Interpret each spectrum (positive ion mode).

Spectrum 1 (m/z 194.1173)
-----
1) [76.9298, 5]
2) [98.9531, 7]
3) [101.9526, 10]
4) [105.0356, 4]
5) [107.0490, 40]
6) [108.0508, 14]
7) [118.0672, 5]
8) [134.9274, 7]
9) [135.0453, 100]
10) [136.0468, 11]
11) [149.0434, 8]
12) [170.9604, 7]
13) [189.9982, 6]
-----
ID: Ion formula probably C11H16NO2+. This scan alone may not settle the call. Elutes at 4.7 min.

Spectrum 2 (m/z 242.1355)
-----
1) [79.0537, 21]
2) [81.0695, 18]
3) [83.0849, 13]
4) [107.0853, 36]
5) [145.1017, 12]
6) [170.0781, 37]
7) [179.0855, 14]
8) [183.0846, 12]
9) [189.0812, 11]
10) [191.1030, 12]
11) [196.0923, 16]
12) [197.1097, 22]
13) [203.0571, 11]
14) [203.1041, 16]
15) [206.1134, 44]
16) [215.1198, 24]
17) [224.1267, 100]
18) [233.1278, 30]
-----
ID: Losses from the precursor: 2 H2O to 206.1134, C2H6O to 196.0923. Low-mass fragments fit 83.0849 C6H11+. No formula scored well. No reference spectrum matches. Elutes at 4.9 min.

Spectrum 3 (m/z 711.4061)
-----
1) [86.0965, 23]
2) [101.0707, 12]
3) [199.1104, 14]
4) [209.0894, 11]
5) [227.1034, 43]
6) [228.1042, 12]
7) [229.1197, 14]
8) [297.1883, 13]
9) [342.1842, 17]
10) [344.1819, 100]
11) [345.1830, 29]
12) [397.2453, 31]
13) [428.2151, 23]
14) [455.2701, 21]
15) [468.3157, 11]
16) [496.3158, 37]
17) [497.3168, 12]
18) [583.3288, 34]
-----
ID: Low-mass fragments fit 101.0707 C4H9N2O+, 86.0965 C5H12N+. Commonly read as 86.0965 (leucine or isoleucine immonium), though other structures fit. No formula scored well. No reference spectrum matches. Elutes at 3.4 min.

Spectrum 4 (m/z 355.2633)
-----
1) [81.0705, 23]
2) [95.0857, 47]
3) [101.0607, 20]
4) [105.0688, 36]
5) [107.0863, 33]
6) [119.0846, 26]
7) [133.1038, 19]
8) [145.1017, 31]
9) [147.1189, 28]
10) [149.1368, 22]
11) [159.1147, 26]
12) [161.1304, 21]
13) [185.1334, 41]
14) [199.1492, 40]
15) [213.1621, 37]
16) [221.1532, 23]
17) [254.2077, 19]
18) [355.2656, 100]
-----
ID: The ion is C24H35O2+. Elutes at 4.8 min.

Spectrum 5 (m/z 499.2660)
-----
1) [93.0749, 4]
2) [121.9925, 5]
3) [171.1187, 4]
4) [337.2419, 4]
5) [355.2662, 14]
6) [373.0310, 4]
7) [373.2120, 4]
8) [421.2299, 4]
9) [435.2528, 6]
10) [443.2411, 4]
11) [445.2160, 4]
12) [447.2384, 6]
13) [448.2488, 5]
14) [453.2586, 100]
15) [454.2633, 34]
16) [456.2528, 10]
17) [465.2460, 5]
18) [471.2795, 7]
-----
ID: Ion formula probably C27H40NaO7+. (p = 0.80). Elutes at 4.9 min.
Annotated peaks: 435.2528 C26H36NaO4+ loss of CH2O2 + H2O; 447.2384 C25H35O7+ loss of C2H5Na; 453.2586 C26H38NaO5+ loss of CH2O2

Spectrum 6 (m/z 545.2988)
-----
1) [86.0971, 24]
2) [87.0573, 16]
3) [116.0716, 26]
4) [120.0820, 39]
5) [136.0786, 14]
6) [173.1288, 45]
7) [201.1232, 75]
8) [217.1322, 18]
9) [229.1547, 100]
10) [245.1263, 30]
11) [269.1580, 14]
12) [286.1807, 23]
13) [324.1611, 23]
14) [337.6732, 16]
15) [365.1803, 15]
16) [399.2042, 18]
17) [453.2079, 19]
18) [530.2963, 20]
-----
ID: Low-mass fragments fit 86.0971 C5H12N+. Commonly read as 86.0971 (leucine or isoleucine immonium), though other structures fit. No formula scored well. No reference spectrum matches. Elutes at 3.3 min.

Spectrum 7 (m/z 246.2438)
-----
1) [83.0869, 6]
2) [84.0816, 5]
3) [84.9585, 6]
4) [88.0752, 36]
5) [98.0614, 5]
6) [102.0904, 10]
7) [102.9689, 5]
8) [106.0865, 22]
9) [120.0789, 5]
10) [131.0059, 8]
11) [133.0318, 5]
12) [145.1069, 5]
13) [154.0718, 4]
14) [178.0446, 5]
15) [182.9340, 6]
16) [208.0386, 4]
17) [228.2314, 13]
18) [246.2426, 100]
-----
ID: Ion formula probably C14H32NO2+. (p = 0.88). Elutes at 3.6 min.
Annotated peaks: 84.0816 C5H10N+; 88.0752 C4H10NO+; 102.0904 C5H12NO+; 106.0865 C4H12NO2+; 228.2314 C14H30NO+ loss of H2O; 246.2426 precursor
Possible structures (probability): Myristic acid, CCCCCCCCCCCCCC(=O)O as [M+NH4]+ 0.30; 2-[decyl(2-hydroxyethyl)amino]ethanol, CCCCCCCCCCN(CCO)CCO as [M+H]+ 0.21; not listed 0.49

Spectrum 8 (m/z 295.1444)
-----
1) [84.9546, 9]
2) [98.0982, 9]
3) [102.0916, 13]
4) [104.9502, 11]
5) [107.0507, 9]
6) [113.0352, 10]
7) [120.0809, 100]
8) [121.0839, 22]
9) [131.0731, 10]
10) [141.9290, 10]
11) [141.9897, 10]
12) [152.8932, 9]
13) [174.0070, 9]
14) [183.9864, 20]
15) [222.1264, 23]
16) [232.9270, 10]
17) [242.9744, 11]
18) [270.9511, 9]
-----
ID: C18H19N2O2+; most likely C18H18N2O2 as [M+H]+. No structure assigned. (p = 0.80). Elutes at 3.5 min.
Annotated peaks: 102.0916 C5H12NO+; 113.0352 C4H5N2O2+; 120.0809 C8H10N+; 131.0731 C9H9N+•; 222.1264 C16H16N+ loss of C2H3NO2

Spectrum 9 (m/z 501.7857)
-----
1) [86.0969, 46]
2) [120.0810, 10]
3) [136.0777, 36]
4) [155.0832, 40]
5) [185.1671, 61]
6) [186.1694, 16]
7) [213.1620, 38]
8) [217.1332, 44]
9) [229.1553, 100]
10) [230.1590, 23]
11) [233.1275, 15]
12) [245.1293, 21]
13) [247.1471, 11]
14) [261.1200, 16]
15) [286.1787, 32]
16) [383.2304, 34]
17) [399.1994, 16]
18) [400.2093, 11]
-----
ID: Low-mass fragments fit 120.0810 C8H10N+, 86.0969 C5H12N+. Commonly read as 86.0969 (leucine or isoleucine immonium), though other structures fit. No formula scored well. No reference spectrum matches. Elutes at 3.3 min.

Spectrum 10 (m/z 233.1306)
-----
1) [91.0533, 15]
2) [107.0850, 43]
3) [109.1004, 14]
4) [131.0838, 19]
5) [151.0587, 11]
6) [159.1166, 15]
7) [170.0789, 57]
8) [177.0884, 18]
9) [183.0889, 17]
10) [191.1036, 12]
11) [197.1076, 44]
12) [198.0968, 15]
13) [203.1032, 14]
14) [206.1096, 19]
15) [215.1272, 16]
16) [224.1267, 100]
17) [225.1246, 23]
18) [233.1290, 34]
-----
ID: Low-mass fragments fit 159.1166 C12H15+, 109.1004 C8H13+, 107.0850 C8H11+, 91.0533 C7H7+. No formula scored well. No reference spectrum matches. Elutes at 4.9 min.

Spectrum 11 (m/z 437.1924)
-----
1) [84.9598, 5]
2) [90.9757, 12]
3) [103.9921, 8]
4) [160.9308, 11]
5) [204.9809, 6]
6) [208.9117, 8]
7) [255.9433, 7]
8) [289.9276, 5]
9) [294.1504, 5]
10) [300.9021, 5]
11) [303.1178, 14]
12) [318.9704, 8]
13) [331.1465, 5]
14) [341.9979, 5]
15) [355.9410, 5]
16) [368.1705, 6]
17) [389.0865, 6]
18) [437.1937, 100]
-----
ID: Ion formula probably C24H30NaO6+. This scan alone may not settle the call. Elutes at 5.5 min.

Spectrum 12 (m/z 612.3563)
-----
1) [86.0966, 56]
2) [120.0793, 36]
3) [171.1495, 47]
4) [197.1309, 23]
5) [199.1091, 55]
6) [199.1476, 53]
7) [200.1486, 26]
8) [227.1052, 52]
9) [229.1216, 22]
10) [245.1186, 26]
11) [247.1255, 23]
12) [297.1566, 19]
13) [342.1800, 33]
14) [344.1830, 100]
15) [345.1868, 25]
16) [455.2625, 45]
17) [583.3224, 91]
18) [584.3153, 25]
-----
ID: Low-mass fragments fit 171.1495 C9H19N2O+, 86.0966 C5H12N+. Commonly read as 86.0966 (leucine or isoleucine immonium), though other structures fit. No formula scored well. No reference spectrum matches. Elutes at 3.3 min.

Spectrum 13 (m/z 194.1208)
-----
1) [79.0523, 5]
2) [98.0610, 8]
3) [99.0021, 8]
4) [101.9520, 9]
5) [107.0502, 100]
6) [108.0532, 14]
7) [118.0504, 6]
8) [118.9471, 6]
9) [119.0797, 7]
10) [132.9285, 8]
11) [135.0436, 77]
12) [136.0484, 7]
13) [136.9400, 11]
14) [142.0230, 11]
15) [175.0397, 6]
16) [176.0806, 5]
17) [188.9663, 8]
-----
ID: No formula scored well. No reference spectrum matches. Elutes at 5.0 min.

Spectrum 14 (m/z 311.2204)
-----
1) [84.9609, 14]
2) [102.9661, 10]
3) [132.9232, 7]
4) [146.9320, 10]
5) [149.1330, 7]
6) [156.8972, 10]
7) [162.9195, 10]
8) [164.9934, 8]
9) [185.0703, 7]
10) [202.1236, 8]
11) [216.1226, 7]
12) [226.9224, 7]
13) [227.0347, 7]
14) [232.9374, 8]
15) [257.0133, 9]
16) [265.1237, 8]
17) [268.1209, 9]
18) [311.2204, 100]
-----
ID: Ion formula probably C16H32NaO4+. Another ion of the same compound would help confirm this. Elutes at 5.2 min.

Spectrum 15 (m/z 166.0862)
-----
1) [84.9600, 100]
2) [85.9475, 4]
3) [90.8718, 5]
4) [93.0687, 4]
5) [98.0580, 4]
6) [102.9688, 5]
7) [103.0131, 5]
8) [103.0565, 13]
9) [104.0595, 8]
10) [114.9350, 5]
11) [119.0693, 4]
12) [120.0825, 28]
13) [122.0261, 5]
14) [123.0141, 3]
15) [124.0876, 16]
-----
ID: The ion is C9H12NO2+. Much of the strong signal is not assigned to this ion. Elutes at 5.1 min.

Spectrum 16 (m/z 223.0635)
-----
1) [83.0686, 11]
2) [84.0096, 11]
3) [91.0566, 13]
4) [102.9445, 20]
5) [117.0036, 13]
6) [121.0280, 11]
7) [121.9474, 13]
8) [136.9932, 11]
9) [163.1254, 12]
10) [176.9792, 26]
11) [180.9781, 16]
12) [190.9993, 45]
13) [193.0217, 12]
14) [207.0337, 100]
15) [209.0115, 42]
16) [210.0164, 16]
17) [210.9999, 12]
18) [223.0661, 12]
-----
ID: Ion formula probably C9H19S3+. This scan alone may not settle the call. Much of the strong signal is not assigned to this ion. Elutes at 4.5 min.

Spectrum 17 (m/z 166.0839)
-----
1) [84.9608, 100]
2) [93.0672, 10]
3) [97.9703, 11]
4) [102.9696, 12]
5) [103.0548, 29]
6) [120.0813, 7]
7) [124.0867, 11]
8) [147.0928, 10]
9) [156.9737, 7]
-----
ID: Low-mass fragments fit 124.0867 C6H10N3+. No formula scored well. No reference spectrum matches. Elutes at 5.4 min.

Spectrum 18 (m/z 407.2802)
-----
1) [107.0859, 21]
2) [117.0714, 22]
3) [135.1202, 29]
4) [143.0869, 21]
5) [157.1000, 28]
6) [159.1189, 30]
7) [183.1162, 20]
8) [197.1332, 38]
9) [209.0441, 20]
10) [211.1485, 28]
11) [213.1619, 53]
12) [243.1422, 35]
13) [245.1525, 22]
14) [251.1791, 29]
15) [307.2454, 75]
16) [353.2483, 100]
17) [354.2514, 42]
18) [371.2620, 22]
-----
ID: C24H39O5+; most likely C24H38O5 as [M+H]+. No structure assigned. Elutes at 4.5 min.

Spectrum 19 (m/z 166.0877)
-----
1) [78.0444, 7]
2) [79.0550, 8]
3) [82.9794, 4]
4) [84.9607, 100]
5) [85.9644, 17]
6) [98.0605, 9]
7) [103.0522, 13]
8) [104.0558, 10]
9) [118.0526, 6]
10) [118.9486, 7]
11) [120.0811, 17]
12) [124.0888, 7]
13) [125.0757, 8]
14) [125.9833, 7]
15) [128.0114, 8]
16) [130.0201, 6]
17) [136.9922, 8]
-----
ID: Losses from the precursor: CH2O2 to 120.0811. Low-mass fragments fit 120.0811 C8H10N+, 98.0605 C5H8NO+, 79.0550 C6H7+. Commonly read as 120.0811 (phenylalanine immonium), though other structures fit. No formula scored well. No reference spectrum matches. Elutes at 4.3 min.

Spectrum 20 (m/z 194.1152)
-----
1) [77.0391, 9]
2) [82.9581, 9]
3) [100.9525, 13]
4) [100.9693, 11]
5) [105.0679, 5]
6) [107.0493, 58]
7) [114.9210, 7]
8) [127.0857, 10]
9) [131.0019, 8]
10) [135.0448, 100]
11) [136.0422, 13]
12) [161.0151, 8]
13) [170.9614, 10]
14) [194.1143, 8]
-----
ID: No formula scored well. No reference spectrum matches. Elutes at 3.9 min.

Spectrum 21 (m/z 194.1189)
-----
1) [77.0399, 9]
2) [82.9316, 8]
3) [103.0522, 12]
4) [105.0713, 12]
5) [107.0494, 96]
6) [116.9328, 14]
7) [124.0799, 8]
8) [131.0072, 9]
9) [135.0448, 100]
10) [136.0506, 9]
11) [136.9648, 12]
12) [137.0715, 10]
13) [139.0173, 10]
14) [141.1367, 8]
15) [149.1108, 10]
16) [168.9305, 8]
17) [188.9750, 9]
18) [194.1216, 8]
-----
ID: The ion is C11H16NO2+. This scan alone may not settle the call. (p = 0.96). Elutes at 4.2 min.
Annotated peaks: 107.0494 C7H7O+ loss of C4H9NO; 135.0448 C8H7O2+ loss of C3H9N
Possible structures for C11H16NO2 [M]+ (probability): (4-carboxyphenyl)methyl-trimethylazanium, C[N+](C)(C)Cc1ccc(C(=O)O)cc1 0.24; not listed 0.76

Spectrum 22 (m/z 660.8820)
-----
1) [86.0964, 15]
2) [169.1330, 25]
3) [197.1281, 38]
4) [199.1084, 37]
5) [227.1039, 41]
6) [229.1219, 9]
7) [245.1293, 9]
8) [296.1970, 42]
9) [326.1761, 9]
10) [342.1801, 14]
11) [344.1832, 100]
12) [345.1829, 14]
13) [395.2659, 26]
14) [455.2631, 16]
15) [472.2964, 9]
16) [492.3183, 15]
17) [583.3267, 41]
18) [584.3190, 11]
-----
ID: Low-mass fragments fit 86.0964 C5H12N+. Commonly read as 86.0964 (leucine or isoleucine immonium), though other structures fit. No formula scored well. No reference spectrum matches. Elutes at 3.4 min.

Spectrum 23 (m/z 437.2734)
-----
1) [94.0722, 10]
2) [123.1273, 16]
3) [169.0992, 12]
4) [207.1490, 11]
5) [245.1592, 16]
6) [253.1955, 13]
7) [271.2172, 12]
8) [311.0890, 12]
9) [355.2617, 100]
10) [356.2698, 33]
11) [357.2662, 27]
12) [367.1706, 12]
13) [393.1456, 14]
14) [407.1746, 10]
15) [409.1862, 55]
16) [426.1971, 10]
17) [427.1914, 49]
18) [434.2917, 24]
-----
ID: Ion formula probably C25H41O4S+. This scan alone may not settle the call. Much of the strong signal is not assigned to this ion. Elutes at 4.9 min.

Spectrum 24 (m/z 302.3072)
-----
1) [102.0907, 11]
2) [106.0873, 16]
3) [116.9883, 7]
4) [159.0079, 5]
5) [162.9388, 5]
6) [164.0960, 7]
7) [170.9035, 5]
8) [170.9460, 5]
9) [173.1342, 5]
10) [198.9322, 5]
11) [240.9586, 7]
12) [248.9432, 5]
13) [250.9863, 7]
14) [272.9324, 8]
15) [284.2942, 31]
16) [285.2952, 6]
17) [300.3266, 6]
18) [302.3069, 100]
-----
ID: The ion is C18H40NO2+. This scan alone may not settle the call. Elutes at 5.1 min.

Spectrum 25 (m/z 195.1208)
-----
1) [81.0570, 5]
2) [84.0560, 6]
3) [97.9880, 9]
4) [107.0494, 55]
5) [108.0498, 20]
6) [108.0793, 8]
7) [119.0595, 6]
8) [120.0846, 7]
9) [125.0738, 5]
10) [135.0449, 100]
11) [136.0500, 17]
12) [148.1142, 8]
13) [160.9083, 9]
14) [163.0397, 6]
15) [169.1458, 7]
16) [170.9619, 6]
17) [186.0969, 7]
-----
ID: The ion is C11H16NO2+. The selected precursor is its M+1 isotope peak. (p = 0.98). Elutes at 5.3 min.

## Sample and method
Organism or sample type: Fusobacterium nucleatum
MS platform: maXis
Preparation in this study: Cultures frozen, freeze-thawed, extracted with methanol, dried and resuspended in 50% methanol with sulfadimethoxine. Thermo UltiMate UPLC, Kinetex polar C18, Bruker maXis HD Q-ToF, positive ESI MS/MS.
Strain: Fusobacterium nucleatum CTI_06
Extract: methanol
Medium: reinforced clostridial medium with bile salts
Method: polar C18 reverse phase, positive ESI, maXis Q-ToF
Material: bacterial culture
Time: 72 h anaerobic incubation
Data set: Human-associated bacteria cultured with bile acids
